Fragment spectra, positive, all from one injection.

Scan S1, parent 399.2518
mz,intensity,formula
199.0733,100,C6H16O5P+
299.1621,49,C12H28O6P+
123.0420,30,
97.0652,25,C6H9O+
123.0807,25,
83.0863,20,C6H11+
101.0966,19,C6H13O+
193.0842,13,
143.0104,12,C2H8O5P+
183.0641,11,
-> [M+H]+ of C18H39O7P; a weak lead is Tri(butoxyethyl)phosphate, CCCCOCCOP(=O)(OCCOCCCC)OCCOCCCC or something close to it. This scan alone may not settle the call. It comes off at 8.6 min.
Possible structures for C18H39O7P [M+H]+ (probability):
Tri(butoxyethyl)phosphate, CCCCOCCOP(=O)(OCCOCCCC)OCCOCCCC, p=0.41
tris[1-(2-methylpropoxy)ethyl] phosphate, CC(C)COC(C)OP(=O)(OC(C)OCC(C)C)OC(C)OCC(C)C, p=0.03
not listed, p=0.56

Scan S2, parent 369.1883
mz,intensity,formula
369.1891,100,C17H30NaO7+ (precursor)
123.0419,51,
181.0835,23,C8H14NaO3+
209.0786,22,C9H14NaO4+
137.0572,22,
183.0629,21,C7H12NaO4+
237.1096,20,C11H18NaO4+
239.0889,12,
123.0807,11,
179.1045,9,C9H16NaO2+
-> Ion C17H30NaO7+, likely [M+Na]+ of C17H30O7; structure open. It comes off at 9.8 min.

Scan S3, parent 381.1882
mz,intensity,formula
381.1886,100,C18H30NaO7+ (precursor)
209.0784,29,C9H14NaO4+
123.0419,29,
137.0575,23,
193.0842,22,C9H14NaO3+
251.1257,22,C12H20NaO4+
251.0878,16,
223.0939,12,C10H16NaO4+
321.1677,11,C16H26NaO5+ loss of C2H4O2
179.1042,11,C9H16NaO2+
-> Ion C18H30NaO7+, likely [M+Na]+ of C18H30O7; structure open. It comes off at 10.7 min.

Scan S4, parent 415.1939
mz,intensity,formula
415.1933,100,C18H32NaO9+ (precursor)
123.0418,92,
209.0787,61,C9H14NaO4+
255.1202,56,
267.1207,30,C12H20NaO5+
137.0575,27,
197.0778,27,
223.0947,23,C10H16NaO4+
193.0840,18,C9H14NaO3+
283.1155,17,C12H20NaO6+
-> Ion formula probably C18H32NaO9+. This ion alone may not settle the call. It comes off at 11.0 min.

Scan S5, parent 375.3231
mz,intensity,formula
375.3236,100,C23H44NaO2+ (precursor)
97.0652,16,C6H9O+
109.1014,9,C8H13+
113.0600,9,C6H9O2+
123.0809,8,
101.0603,7,C5H9O2+
95.0860,7,C7H11+
99.0445,6,C5H7O2+
109.0652,5,C7H9O+
121.1015,4,
-> Ion formula probably C23H44NaO2+. This ion alone may not settle the call. It comes off at 8.0 min.

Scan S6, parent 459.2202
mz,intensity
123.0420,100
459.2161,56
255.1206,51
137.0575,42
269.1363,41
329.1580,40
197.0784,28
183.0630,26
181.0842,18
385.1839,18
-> Tentative formulas, best first: C20H36NaO10+ (score 0.23, explains 90%). It comes off at 11.0 min.

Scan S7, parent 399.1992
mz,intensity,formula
199.0732,100,
399.2009,83,C18H32NaO8+ (precursor)
123.0806,58,
123.0420,56,
97.0653,49,C6H9O+
299.1623,41,
83.0859,32,C6H11+
137.0579,30,
267.1198,28,
137.0961,26,
-> Ion formula probably C18H32NaO8+. This ion alone may not settle the call. It comes off at 8.0 min.

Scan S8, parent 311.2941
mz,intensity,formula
109.1016,100,C8H13+
95.0861,69,C7H11+
123.1171,66,
151.1482,61,C11H19+
270.2794,51,
123.0419,49,
311.2940,48,C20H39O2+ (precursor)
83.0862,48,C6H11+
123.0808,47,
181.0837,41,
-> Ion C20H39O2+, likely [M+H]+ of C20H38O2; structure open. It comes off at 7.5 min.

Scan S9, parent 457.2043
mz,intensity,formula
123.0419,100,
137.0574,100,
327.1426,32,C14H24NaO7+
197.0787,29,C8H14NaO4+
253.1042,18,
97.0654,18,C6H9O+
179.0678,18,C8H12NaO3+
193.0836,18,C9H14NaO3+
267.1207,17,C12H20NaO5+
209.0784,15,C9H14NaO4+
-> Ion C20H34NaO10+, likely [M+Na]+ of C20H34O10; structure open. It comes off at 10.1 min.

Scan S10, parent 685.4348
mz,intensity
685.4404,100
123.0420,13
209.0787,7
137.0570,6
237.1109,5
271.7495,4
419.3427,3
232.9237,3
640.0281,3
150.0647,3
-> Composition C42H63NaO4P+; not identified further. This ion alone may not settle the call. It comes off at 10.8 min.

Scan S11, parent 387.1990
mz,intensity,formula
387.1996,100,C17H32NaO8+ (precursor)
255.1204,51,C11H20NaO5+
183.0629,25,C7H12NaO4+
123.0419,20,
181.0836,14,C8H14NaO3+
197.0789,12,C8H14NaO4+
137.0577,8,
97.0655,7,C6H9O+
123.0805,5,
113.0598,5,C6H9O2+
-> Ion C17H32NaO8+, likely [M+Na]+ of C17H32O8; structure open. Likely class: Fatty Acyls. It comes off at 10.2 min.

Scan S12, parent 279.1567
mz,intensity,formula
279.1568,100,C14H24NaO4+ (precursor)
221.1151,40,C11H18NaO3+ loss of C3H6O
123.0422,8,
149.0236,7,
191.1045,7,C10H16NaO2+ loss of C4H8O2
238.1136,5,
123.0811,5,
238.1426,4,
219.0995,4,C11H16NaO3+ loss of C3H8O
165.0888,3,C8H14NaO2+
-> Ion formula probably C14H24NaO4+. It comes off at 10.8 min.

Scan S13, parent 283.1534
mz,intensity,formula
123.0807,100,
283.1525,34,C15H23O5+ (precursor)
97.0652,29,C6H9O+
95.0860,28,C7H11+
209.0785,25,
109.1015,24,C8H13+
137.0960,21,
109.0652,18,C7H9O+
115.0758,18,C6H11O2+
139.0752,15,C8H11O2+
-> Ion C15H23O5+, likely [M+H]+ of C15H22O5; structure open. It comes off at 8.0 min.
Possible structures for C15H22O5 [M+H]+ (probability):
artemisinin, CC1CCC2C(C)C(=O)OC3OC4(C)CCC1C32OO4, p=0.35
CC(C=CC1(O)C2(C)COC1(C)CC(O)C2)=CC(=O)O, p=0.09
CC1CCC23OOC(C)(O2)C2OC3(C1)C(C)C(=O)C2C, p=0.05
not listed, p=0.51

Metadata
Mass spectrometer: Q Exactive
Run type: blank
Method: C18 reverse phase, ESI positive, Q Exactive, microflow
Data set: 09182020 Mouse diet study microflow
Repository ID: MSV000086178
